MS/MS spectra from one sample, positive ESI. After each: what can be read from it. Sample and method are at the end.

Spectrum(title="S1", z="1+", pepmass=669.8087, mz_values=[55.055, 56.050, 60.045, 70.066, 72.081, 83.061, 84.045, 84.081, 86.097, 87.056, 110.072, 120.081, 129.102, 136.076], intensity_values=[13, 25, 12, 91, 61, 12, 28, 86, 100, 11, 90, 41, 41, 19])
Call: Small ions: 120.081 C8H10N+, 110.072 C5H8N3+, 87.056 C3H7N2O+, 86.097 C5H12N+, 84.081 C5H10N+, 84.045 C4H6NO+, 83.061 C4H7N2+, 72.081 C4H10N+, 70.066 C4H8N+, 60.045 C2H6NO+, 56.050 C3H6N+, 55.055 C4H7+. No formula scored well. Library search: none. RT 157 s.

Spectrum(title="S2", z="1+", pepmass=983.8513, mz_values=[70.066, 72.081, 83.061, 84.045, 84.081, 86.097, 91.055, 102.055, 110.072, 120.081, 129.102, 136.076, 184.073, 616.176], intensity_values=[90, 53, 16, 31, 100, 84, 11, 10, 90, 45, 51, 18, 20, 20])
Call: Small ions: 136.076 C8H10NO+, 120.081 C8H10N+, 110.072 C5H8N3+, 102.055 C4H8NO2+, 91.055 C7H7+, 86.097 C5H12N+, 84.081 C5H10N+, 84.045 C4H6NO+, 83.061 C4H7N2+, 72.081 C4H10N+, 70.066 C4H8N+. No formula scored well. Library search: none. RT 168 s.

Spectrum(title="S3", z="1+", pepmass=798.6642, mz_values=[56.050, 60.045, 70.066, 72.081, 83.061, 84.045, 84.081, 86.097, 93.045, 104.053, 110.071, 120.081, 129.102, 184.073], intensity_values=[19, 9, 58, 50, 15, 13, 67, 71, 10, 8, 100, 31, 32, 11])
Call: Small ions: 120.081 C8H10N+, 110.071 C5H8N3+, 93.045 C5H5N2+, 86.097 C5H12N+, 84.081 C5H10N+, 84.045 C4H6NO+, 83.061 C4H7N2+, 72.081 C4H10N+, 70.066 C4H8N+, 60.045 C2H6NO+, 56.050 C3H6N+. No formula scored well. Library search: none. RT 344 s.

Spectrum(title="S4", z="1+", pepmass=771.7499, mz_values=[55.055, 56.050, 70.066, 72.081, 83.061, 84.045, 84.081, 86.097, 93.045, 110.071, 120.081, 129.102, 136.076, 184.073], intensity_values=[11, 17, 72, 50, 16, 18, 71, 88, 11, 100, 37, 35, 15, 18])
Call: Small ions: 120.081 C8H10N+, 110.071 C5H8N3+, 93.045 C5H5N2+, 86.097 C5H12N+, 84.081 C5H10N+, 84.045 C4H6NO+, 83.061 C4H7N2+, 72.081 C4H10N+, 70.066 C4H8N+, 56.050 C3H6N+, 55.055 C4H7+. No formula scored well. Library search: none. RT 344 s.

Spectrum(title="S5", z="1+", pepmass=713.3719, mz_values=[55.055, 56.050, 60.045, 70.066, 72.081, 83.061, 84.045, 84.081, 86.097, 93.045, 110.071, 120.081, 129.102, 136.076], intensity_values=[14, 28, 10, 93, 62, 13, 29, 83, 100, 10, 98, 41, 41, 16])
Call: Small ions: 120.081 C8H10N+, 110.071 C5H8N3+, 93.045 C5H5N2+, 86.097 C5H12N+, 84.081 C5H10N+, 84.045 C4H6NO+, 83.061 C4H7N2+, 72.081 C4H10N+, 70.066 C4H8N+, 60.045 C2H6NO+, 56.050 C3H6N+, 55.055 C4H7+. No formula scored well. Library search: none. RT 346 s.

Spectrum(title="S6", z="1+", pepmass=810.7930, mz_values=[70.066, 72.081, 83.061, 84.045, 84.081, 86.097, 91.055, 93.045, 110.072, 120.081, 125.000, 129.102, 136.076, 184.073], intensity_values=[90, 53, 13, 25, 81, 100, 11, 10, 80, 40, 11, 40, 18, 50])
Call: Small ions: 120.081 C8H10N+, 110.072 C5H8N3+, 93.045 C5H5N2+, 91.055 C7H7+, 86.097 C5H12N+, 84.081 C5H10N+, 84.045 C4H6NO+, 83.061 C4H7N2+, 72.081 C4H10N+, 70.066 C4H8N+. No formula scored well. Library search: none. RT 347 s.

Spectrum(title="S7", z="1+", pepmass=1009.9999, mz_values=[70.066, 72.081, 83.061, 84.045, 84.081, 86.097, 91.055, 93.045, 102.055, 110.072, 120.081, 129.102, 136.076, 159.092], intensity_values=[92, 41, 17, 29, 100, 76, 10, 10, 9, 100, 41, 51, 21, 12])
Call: Small ions: 159.092 C10H11N2+, 136.076 C8H10NO+, 120.081 C8H10N+, 110.072 C5H8N3+, 102.055 C4H8NO2+, 93.045 C5H5N2+, 91.055 C7H7+, 86.097 C5H12N+, 84.081 C5H10N+, 84.045 C4H6NO+, 83.061 C4H7N2+, 72.081 C4H10N+, 70.066 C4H8N+. No formula scored well. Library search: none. RT 347 s.

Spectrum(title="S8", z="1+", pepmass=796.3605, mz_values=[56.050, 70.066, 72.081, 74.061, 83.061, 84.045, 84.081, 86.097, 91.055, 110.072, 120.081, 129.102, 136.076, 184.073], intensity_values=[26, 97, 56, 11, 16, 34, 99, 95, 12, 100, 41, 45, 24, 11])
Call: Small ions: 120.081 C8H10N+, 110.072 C5H8N3+, 91.055 C7H7+, 86.097 C5H12N+, 84.081 C5H10N+, 84.045 C4H6NO+, 83.061 C4H7N2+, 74.061 C3H8NO+, 72.081 C4H10N+, 70.066 C4H8N+, 56.050 C3H6N+. No formula scored well. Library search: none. RT 349 s.

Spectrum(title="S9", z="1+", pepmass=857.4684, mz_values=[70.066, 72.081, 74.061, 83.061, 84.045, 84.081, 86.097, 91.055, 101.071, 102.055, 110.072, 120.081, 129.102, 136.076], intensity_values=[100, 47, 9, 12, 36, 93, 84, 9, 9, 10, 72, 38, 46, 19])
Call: Small ions: 120.081 C8H10N+, 110.072 C5H8N3+, 102.055 C4H8NO2+, 101.071 C4H9N2O+, 91.055 C7H7+, 86.097 C5H12N+, 84.081 C5H10N+, 84.045 C4H6NO+, 83.061 C4H7N2+, 74.061 C3H8NO+, 72.081 C4H10N+, 70.066 C4H8N+. No formula scored well. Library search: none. RT 350 s.

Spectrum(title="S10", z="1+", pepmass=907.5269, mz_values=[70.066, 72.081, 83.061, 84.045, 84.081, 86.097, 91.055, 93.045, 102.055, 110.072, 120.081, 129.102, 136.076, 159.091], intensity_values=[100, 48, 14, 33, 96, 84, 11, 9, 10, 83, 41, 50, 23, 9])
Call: Small ions: 159.091 C10H11N2+, 120.081 C8H10N+, 110.072 C5H8N3+, 102.055 C4H8NO2+, 93.045 C5H5N2+, 91.055 C7H7+, 86.097 C5H12N+, 84.081 C5H10N+, 84.045 C4H6NO+, 83.061 C4H7N2+, 72.081 C4H10N+, 70.066 C4H8N+. No formula scored well. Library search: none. RT 351 s.

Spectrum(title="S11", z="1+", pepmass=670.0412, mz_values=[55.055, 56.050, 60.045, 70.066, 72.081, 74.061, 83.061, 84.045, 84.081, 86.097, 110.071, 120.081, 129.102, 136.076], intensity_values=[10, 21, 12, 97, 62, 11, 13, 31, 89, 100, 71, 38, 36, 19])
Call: Small ions: 120.081 C8H10N+, 110.071 C5H8N3+, 86.097 C5H12N+, 84.081 C5H10N+, 84.045 C4H6NO+, 83.061 C4H7N2+, 74.061 C3H8NO+, 72.081 C4H10N+, 70.066 C4H8N+, 60.045 C2H6NO+, 56.050 C3H6N+, 55.055 C4H7+. No formula scored well. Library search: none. RT 351 s.

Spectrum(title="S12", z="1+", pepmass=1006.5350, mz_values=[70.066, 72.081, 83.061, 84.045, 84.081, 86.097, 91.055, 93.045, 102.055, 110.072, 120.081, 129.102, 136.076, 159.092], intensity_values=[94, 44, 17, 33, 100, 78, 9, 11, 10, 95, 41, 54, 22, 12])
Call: Small ions: 159.092 C10H11N2+, 120.081 C8H10N+, 110.072 C5H8N3+, 102.055 C4H8NO2+, 93.045 C5H5N2+, 91.055 C7H7+, 86.097 C5H12N+, 84.081 C5H10N+, 84.045 C4H6NO+, 83.061 C4H7N2+, 72.081 C4H10N+, 70.066 C4H8N+. No formula scored well. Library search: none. RT 351 s.

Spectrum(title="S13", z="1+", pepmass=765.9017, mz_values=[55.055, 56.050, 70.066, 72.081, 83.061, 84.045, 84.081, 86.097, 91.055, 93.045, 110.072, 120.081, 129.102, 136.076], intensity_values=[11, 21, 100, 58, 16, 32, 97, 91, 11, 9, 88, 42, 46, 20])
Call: Small ions: 120.081 C8H10N+, 110.072 C5H8N3+, 93.045 C5H5N2+, 91.055 C7H7+, 86.097 C5H12N+, 84.081 C5H10N+, 84.045 C4H6NO+, 83.061 C4H7N2+, 72.081 C4H10N+, 70.066 C4H8N+, 56.050 C3H6N+, 55.055 C4H7+. No formula scored well. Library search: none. RT 352 s.

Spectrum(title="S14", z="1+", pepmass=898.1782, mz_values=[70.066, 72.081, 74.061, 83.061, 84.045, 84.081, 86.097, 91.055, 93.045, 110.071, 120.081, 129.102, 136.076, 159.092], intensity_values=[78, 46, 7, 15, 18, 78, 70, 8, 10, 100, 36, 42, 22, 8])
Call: Small ions: 159.092 C10H11N2+, 120.081 C8H10N+, 110.071 C5H8N3+, 93.045 C5H5N2+, 91.055 C7H7+, 86.097 C5H12N+, 84.081 C5H10N+, 84.045 C4H6NO+, 83.061 C4H7N2+, 74.061 C3H8NO+, 72.081 C4H10N+, 70.066 C4H8N+. No formula scored well. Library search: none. RT 352 s.

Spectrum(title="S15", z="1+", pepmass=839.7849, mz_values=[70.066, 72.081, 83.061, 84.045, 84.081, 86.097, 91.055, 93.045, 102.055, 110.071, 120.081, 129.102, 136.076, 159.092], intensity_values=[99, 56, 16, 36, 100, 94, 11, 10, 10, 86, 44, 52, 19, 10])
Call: Small ions: 159.092 C10H11N2+, 120.081 C8H10N+, 110.071 C5H8N3+, 102.055 C4H8NO2+, 93.045 C5H5N2+, 91.055 C7H7+, 86.097 C5H12N+, 84.081 C5H10N+, 84.045 C4H6NO+, 83.061 C4H7N2+, 72.081 C4H10N+, 70.066 C4H8N+. No formula scored well. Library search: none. RT 352 s.

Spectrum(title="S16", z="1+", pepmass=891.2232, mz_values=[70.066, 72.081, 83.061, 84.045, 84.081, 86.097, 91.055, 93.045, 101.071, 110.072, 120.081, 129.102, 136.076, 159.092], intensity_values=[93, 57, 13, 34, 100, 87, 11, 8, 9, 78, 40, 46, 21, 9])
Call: Small ions: 159.092 C10H11N2+, 120.081 C8H10N+, 110.072 C5H8N3+, 101.071 C4H9N2O+, 93.045 C5H5N2+, 91.055 C7H7+, 86.097 C5H12N+, 84.081 C5H10N+, 84.045 C4H6NO+, 83.061 C4H7N2+, 72.081 C4H10N+, 70.066 C4H8N+. No formula scored well. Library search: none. RT 352 s.

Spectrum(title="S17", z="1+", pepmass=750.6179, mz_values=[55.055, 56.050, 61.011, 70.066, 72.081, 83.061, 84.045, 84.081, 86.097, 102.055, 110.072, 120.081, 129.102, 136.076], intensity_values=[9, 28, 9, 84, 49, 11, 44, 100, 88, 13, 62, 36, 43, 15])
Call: Small ions: 120.081 C8H10N+, 110.072 C5H8N3+, 102.055 C4H8NO2+, 86.097 C5H12N+, 84.081 C5H10N+, 84.045 C4H6NO+, 83.061 C4H7N2+, 72.081 C4H10N+, 70.066 C4H8N+, 56.050 C3H6N+, 55.055 C4H7+. No formula scored well. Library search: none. RT 357 s.

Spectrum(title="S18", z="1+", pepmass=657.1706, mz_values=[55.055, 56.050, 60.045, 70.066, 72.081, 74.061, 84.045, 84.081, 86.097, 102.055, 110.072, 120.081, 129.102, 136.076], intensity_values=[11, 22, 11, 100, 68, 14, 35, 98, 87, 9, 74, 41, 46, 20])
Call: Small ions: 120.081 C8H10N+, 110.072 C5H8N3+, 102.055 C4H8NO2+, 86.097 C5H12N+, 84.081 C5H10N+, 84.045 C4H6NO+, 74.061 C3H8NO+, 72.081 C4H10N+, 70.066 C4H8N+, 60.045 C2H6NO+, 56.050 C3H6N+, 55.055 C4H7+. Tentative formulas, best first: C22H33N4O19+ 0.38. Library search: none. RT 357 s.

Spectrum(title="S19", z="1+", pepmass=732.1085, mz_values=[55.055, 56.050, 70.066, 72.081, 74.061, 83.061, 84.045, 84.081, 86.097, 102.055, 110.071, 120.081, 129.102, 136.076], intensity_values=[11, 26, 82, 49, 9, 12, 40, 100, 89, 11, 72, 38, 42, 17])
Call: Small ions: 120.081 C8H10N+, 110.071 C5H8N3+, 102.055 C4H8NO2+, 86.097 C5H12N+, 84.081 C5H10N+, 84.045 C4H6NO+, 83.061 C4H7N2+, 74.061 C3H8NO+, 72.081 C4H10N+, 70.066 C4H8N+, 56.050 C3H6N+, 55.055 C4H7+. No formula scored well. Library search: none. RT 360 s.

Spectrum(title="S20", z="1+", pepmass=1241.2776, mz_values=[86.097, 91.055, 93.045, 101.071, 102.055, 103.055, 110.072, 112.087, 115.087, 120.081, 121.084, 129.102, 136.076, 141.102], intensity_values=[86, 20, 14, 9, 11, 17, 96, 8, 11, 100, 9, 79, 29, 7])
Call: Small ions: 120.081 C8H10N+, 115.087 C5H11N2O+, 112.087 C5H10N3+, 110.072 C5H8N3+, 103.055 C8H7+, 102.055 C4H8NO2+, 101.071 C4H9N2O+, 93.045 C5H5N2+, 91.055 C7H7+, 86.097 C5H12N+. No formula scored well. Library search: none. RT 360 s.

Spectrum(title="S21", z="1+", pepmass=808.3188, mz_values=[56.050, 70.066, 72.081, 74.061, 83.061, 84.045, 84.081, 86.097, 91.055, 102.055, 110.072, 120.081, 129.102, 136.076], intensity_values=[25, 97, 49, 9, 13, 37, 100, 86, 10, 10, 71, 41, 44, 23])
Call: Small ions: 120.081 C8H10N+, 110.072 C5H8N3+, 102.055 C4H8NO2+, 91.055 C7H7+, 86.097 C5H12N+, 84.081 C5H10N+, 84.045 C4H6NO+, 83.061 C4H7N2+, 74.061 C3H8NO+, 72.081 C4H10N+, 70.066 C4H8N+, 56.050 C3H6N+. No formula scored well. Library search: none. RT 360 s.

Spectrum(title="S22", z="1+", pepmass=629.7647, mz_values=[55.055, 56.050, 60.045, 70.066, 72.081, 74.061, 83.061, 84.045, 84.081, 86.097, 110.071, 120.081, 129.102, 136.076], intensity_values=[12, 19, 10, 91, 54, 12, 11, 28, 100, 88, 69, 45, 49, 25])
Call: Small ions: 120.081 C8H10N+, 110.071 C5H8N3+, 86.097 C5H12N+, 84.081 C5H10N+, 84.045 C4H6NO+, 83.061 C4H7N2+, 74.061 C3H8NO+, 72.081 C4H10N+, 70.066 C4H8N+, 60.045 C2H6NO+, 56.050 C3H6N+, 55.055 C4H7+. No formula scored well. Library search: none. RT 361 s.

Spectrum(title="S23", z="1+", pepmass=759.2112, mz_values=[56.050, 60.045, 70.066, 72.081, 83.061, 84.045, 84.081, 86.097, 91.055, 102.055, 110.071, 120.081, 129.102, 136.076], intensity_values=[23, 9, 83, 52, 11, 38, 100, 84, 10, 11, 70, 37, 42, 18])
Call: Small ions: 120.081 C8H10N+, 110.071 C5H8N3+, 102.055 C4H8NO2+, 91.055 C7H7+, 86.097 C5H12N+, 84.081 C5H10N+, 84.045 C4H6NO+, 83.061 C4H7N2+, 72.081 C4H10N+, 70.066 C4H8N+, 60.045 C2H6NO+, 56.050 C3H6N+. No formula scored well. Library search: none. RT 363 s.

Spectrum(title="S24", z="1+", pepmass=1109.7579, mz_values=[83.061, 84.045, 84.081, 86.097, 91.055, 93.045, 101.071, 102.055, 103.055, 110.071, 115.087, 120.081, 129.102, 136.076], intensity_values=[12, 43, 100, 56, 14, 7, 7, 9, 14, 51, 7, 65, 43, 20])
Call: Small ions: 120.081 C8H10N+, 115.087 C5H11N2O+, 110.071 C5H8N3+, 103.055 C8H7+, 102.055 C4H8NO2+, 101.071 C4H9N2O+, 93.045 C5H5N2+, 91.055 C7H7+, 86.097 C5H12N+, 84.081 C5H10N+, 84.045 C4H6NO+, 83.061 C4H7N2+. No formula scored well. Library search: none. RT 363 s.

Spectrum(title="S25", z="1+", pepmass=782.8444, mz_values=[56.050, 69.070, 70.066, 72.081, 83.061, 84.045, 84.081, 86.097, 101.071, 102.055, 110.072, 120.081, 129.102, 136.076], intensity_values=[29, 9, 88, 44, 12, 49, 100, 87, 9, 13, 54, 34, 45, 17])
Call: Small ions: 136.076 C8H10NO+, 120.081 C8H10N+, 110.072 C5H8N3+, 102.055 C4H8NO2+, 101.071 C4H9N2O+, 86.097 C5H12N+, 84.081 C5H10N+, 84.045 C4H6NO+, 83.061 C4H7N2+, 72.081 C4H10N+, 70.066 C4H8N+, 69.070 C5H9+, 56.050 C3H6N+. No formula scored well. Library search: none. RT 363 s.

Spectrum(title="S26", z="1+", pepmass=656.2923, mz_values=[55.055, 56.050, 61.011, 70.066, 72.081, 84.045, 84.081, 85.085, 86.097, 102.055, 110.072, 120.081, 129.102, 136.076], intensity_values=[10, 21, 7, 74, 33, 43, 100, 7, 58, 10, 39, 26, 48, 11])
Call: Small ions: 120.081 C8H10N+, 110.072 C5H8N3+, 102.055 C4H8NO2+, 86.097 C5H12N+, 84.081 C5H10N+, 84.045 C4H6NO+, 72.081 C4H10N+, 70.066 C4H8N+, 56.050 C3H6N+, 55.055 C4H7+. No formula scored well. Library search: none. RT 365 s.

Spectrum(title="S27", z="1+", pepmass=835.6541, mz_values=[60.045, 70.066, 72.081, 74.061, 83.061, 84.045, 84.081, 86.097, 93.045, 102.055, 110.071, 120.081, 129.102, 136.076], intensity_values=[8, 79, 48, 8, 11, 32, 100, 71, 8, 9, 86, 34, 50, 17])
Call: Small ions: 120.081 C8H10N+, 110.071 C5H8N3+, 102.055 C4H8NO2+, 93.045 C5H5N2+, 86.097 C5H12N+, 84.081 C5H10N+, 84.045 C4H6NO+, 83.061 C4H7N2+, 74.061 C3H8NO+, 72.081 C4H10N+, 70.066 C4H8N+, 60.045 C2H6NO+. No formula scored well. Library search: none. RT 367 s.

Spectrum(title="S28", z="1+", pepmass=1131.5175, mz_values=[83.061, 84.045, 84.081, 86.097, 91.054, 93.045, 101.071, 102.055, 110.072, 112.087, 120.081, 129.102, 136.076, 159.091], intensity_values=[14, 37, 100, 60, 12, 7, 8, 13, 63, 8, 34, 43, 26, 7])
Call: Small ions: 159.091 C10H11N2+, 120.081 C8H10N+, 112.087 C5H10N3+, 110.072 C5H8N3+, 102.055 C4H8NO2+, 101.071 C4H9N2O+, 93.045 C5H5N2+, 91.054 C7H7+, 86.097 C5H12N+, 84.081 C5H10N+, 84.045 C4H6NO+, 83.061 C4H7N2+. No formula scored well. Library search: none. RT 367 s.

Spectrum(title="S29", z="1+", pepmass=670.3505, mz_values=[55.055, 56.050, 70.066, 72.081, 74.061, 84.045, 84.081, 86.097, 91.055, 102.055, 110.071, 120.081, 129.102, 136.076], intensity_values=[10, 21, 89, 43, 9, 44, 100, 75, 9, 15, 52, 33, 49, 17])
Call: Small ions: 136.076 C8H10NO+, 120.081 C8H10N+, 110.071 C5H8N3+, 102.055 C4H8NO2+, 91.055 C7H7+, 86.097 C5H12N+, 84.081 C5H10N+, 84.045 C4H6NO+, 74.061 C3H8NO+, 72.081 C4H10N+, 70.066 C4H8N+, 56.050 C3H6N+, 55.055 C4H7+. No formula scored well. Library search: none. RT 368 s.

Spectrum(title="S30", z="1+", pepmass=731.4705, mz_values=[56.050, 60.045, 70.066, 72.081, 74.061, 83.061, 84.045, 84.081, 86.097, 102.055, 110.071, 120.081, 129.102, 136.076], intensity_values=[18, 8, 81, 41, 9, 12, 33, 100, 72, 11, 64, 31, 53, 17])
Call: Small ions: 120.081 C8H10N+, 110.071 C5H8N3+, 102.055 C4H8NO2+, 86.097 C5H12N+, 84.081 C5H10N+, 84.045 C4H6NO+, 83.061 C4H7N2+, 74.061 C3H8NO+, 72.081 C4H10N+, 70.066 C4H8N+, 60.045 C2H6NO+, 56.050 C3H6N+. No formula scored well. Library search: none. RT 368 s.

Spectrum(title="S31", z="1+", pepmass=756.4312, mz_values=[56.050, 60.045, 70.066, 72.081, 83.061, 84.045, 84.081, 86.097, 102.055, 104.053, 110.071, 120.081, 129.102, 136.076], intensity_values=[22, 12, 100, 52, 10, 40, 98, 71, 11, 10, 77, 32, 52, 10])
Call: Small ions: 120.081 C8H10N+, 110.071 C5H8N3+, 102.055 C4H8NO2+, 86.097 C5H12N+, 84.081 C5H10N+, 84.045 C4H6NO+, 83.061 C4H7N2+, 72.081 C4H10N+, 70.066 C4H8N+, 60.045 C2H6NO+, 56.050 C3H6N+. No formula scored well. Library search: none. RT 370 s.

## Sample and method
Source: Golden Syrian hamster
MS platform: Q Exactive Plus
Preparation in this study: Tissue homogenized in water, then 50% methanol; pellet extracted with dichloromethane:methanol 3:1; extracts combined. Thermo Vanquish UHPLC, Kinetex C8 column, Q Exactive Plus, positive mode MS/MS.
Sample metadata: treatment: no antibiotics; method: C8 column, positive mode, Q Exactive Plus; health: uninfected; material: spleen
Data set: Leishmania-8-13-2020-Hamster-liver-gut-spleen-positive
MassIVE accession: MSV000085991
